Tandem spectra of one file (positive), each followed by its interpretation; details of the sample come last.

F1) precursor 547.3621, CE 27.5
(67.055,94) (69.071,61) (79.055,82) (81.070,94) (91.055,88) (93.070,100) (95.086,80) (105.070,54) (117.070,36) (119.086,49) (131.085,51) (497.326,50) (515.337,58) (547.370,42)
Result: Precursor loses CH4O to 515.337. By mass alone: 131.085 C10H11+, 119.086 C9H11+, 117.070 C9H9+, 105.070 C8H9+, 95.086 C7H11+, 93.070 C7H9+, 91.055 C7H7+, 81.070 C6H9+, 79.055 C6H7+. Often a marker: 91.055 (benzyl or tropylium); isomers are possible.

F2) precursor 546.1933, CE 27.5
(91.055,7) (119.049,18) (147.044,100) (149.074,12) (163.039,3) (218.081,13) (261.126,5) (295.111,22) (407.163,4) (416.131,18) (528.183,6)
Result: Ion C23H36N3O8S2+, likely [M+H]+ of C23H35N3O8S2; structure open. Estimated probability 0.80.
Structure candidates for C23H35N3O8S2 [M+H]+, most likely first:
CC(C)(CO)C(O)C(=O)NCCC(=O)NCCSC(=O)CC(SCC(N)C(=O)O)c1ccc(O)cc1 (in silico), p=0.13
none of these, p=0.87
Peaks:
528.183 C23H34N3O7S2+ loss of H2O
416.131 C17H26N3O5S2+ loss of C6H10O3
218.081 C12H12NO3+
149.074 C5H13N2OS+
147.044 C9H7O2+
119.049 C8H7O+
91.055 C7H7+

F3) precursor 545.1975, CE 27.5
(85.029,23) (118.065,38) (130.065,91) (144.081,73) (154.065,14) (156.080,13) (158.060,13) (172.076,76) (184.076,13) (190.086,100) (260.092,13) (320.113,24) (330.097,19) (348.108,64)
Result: By mass alone: 156.080 C11H10N+, 144.081 C10H10N+, 130.065 C9H8N+, 118.065 C8H8N+, 85.029 C4H5O2+. Often a marker: 130.065 (indole methylene); isomers are possible.

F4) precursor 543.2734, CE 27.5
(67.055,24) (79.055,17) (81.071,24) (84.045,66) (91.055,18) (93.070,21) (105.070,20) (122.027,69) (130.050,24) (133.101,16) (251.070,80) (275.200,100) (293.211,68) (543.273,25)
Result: Tentative formulas, best first: C26H43N2O8S+ (84% of fragment height). By mass alone: 133.101 C10H13+, 130.050 C5H8NO3+, 105.070 C8H9+, 93.070 C7H9+, 91.055 C7H7+, 84.045 C4H6NO+, 81.071 C6H9+. Often a marker: 91.055 (benzyl or tropylium), 84.045 (glutamate or glutamine fragment); isomers are possible.

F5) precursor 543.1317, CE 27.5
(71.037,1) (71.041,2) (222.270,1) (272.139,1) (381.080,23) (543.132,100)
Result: Best ion formula, uncertain: C21H28NaO15+. Estimated probability 0.77.
Peaks:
543.132 C21H28NaO15+ precursor
381.080 C15H18NaO10+ loss of C6H10O5

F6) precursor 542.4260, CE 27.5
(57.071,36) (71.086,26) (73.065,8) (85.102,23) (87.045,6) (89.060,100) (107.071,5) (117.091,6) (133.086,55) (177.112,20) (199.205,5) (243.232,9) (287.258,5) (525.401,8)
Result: Tentatively CCCCCCCCCCCOCCOCCOCCOCCOCCOCCOCCOCCO or a related isomer (C27H56O9, [M+NH4]+). Class: Organooxygen compounds. Estimated probability 0.59.
Structure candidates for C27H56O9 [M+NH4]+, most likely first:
CCCCCCCCCCCOCCOCCOCCOCCOCCOCCOCCOCCO, p=0.59
none of these, p=0.41
Peaks:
525.401 C27H57O9+ loss of NH3
287.258 C17H35O3+
243.232 C15H31O2+
199.205 C13H27O+
177.112 C8H17O4+
133.086 C6H13O3+
117.091 C6H13O2+
107.071 C4H11O3+
89.060 C4H9O2+
87.045 C4H7O2+
85.102 C6H13+
73.065 C4H9O+
71.086 C5H11+
57.071 C4H9+

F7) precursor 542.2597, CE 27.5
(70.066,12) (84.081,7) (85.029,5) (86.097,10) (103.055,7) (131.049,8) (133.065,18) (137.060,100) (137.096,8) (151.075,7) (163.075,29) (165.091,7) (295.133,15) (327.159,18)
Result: Tentatively Secoisolariciresinol monoglucoside, COc1cc(CC(CO)C(COC2OC(CO)C(O)C(O)C2O)Cc2ccc(O)c(OC)c2)ccc1O or a related isomer (C26H36O11, [M+NH4]+). Estimated probability 0.51.
Structure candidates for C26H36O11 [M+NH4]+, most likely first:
Secoisolariciresinol monoglucoside, COc1cc(CC(CO)C(COC2OC(CO)C(O)C(O)C2O)Cc2ccc(O)c(OC)c2)ccc1O, p=0.22
COc1cc(CC(CO)C(CO)Cc2ccc(OC3OC(CO)C(O)C(O)C3O)c(OC)c2)ccc1O, p=0.03
none of these, p=0.75
Peaks:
295.133 C19H19O3+
165.091 C10H13O2+
163.075 C10H11O2+
151.075 C9H11O2+
137.096 C9H13O+
137.060 C8H9O2+
133.065 C9H9O+
131.049 C9H7O+
103.055 C8H7+
85.029 C4H5O2+

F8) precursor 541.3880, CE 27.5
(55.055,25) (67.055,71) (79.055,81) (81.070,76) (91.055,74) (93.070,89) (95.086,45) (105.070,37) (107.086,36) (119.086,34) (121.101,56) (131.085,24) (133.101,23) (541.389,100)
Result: Best ion formula, uncertain: C34H53O5+.
Peaks:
541.389 C34H53O5+ precursor
133.101 C10H13+
131.085 C10H11+
121.101 C9H13+
119.086 C9H11+
107.086 C8H11+
105.070 C8H9+
95.086 C7H11+
93.070 C7H9+
91.055 C7H7+
81.070 C6H9+
79.055 C6H7+
67.055 C5H7+
55.055 C4H7+

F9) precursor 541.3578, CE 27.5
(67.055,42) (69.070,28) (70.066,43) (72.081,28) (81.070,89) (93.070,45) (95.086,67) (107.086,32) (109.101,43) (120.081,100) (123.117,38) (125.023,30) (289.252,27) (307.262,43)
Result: By mass alone: 125.023 C6H5O3+, 123.117 C9H15+, 120.081 C8H10N+, 109.101 C8H13+, 107.086 C8H11+, 95.086 C7H11+, 93.070 C7H9+, 81.070 C6H9+, 72.081 C4H10N+, 69.070 C5H9+. Often a marker: 120.081 (phenylalanine immonium); isomers are possible.

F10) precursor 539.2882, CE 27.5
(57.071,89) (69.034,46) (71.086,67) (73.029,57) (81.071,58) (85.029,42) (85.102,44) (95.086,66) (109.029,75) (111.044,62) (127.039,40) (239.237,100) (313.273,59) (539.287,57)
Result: By mass alone: 127.039 C6H7O3+, 111.044 C6H7O2+, 109.029 C6H5O2+, 95.086 C7H11+, 85.102 C6H13+, 85.029 C4H5O2+, 81.071 C6H9+.

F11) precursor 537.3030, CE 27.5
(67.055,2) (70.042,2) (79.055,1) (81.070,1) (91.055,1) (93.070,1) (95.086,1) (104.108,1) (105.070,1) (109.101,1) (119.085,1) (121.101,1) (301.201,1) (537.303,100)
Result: By mass alone: 121.101 C9H13+, 119.085 C9H11+, 109.101 C8H13+, 105.070 C8H9+, 104.108 C5H14NO+, 95.086 C7H11+, 93.070 C7H9+, 91.055 C7H7+, 81.070 C6H9+, 79.055 C6H7+. Often a marker: 104.108 (choline), 91.055 (benzyl or tropylium); isomers are possible.

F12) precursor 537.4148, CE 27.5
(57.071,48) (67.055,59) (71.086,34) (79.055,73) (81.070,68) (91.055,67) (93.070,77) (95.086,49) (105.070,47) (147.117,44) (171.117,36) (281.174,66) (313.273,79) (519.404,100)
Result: Best ion formula, uncertain: C32H57O6+.
Peaks:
519.404 C32H55O5+ loss of H2O
313.273 C19H37O3+
171.117 C13H15+
147.117 C11H15+
105.070 C8H9+
95.086 C7H11+
93.070 C7H9+
91.055 C7H7+
81.070 C6H9+
79.055 C6H7+
71.086 C5H11+
67.055 C5H7+
57.071 C4H9+

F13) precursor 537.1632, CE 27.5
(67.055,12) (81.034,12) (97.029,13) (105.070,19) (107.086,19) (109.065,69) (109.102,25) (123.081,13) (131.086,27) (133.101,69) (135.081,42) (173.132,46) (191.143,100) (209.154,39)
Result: Tentative formulas, best first: C24H30N2O10P+ (97% of fragment height). By mass alone: 173.132 C13H17+, 135.081 C9H11O+, 133.101 C10H13+, 131.086 C10H11+, 123.081 C8H11O+, 109.102 C8H13+, 109.065 C7H9O+, 107.086 C8H11+, 105.070 C8H9+, 97.029 C5H5O2+, 81.034 C5H5O+.

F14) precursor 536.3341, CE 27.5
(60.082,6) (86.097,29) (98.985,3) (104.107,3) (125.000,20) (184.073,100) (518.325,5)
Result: Ion C26H51NO8P+, likely [M+H]+ of C26H50NO8P; structure open. Class: Glycerophospholipids. Estimated probability 0.97.
Peaks:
518.325 C26H49NO7P+ loss of H2O
184.073 C5H15NO4P+
125.000 C2H6O4P+
86.097 C5H12N+
60.082 C3H10N+

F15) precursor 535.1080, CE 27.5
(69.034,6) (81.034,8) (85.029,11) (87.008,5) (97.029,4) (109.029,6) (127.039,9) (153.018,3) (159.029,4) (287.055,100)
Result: Likely UNII-Y21Y84KXUM, O=C(O)CC(=O)OCC1OC(Oc2c(-c3ccc(O)cc3)oc3cc(O)cc(O)c3c2=O)C(O)C(O)C1O or a close isomer (C24H22O14, [M+H]+). Class: Flavonoids. Estimated probability 0.75.
Structure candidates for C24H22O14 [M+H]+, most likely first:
UNII-Y21Y84KXUM, O=C(O)CC(=O)OCC1OC(Oc2c(-c3ccc(O)cc3)oc3cc(O)cc(O)c3c2=O)C(O)C(O)C1O, p=0.75
none of these, p=0.25
Peaks:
287.055 C15H11O6+
159.029 C6H7O5+
127.039 C6H7O3+
109.029 C6H5O2+
87.008 C3H3O3+
85.029 C4H5O2+
81.034 C5H5O+
69.034 C4H5O+

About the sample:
Organism listed for the study: Oenanthe javanica
Acquired on: Q Exactive
Dataset: Reference metabolome of Oenanthe javanica, several tissues, redundant spectra removed
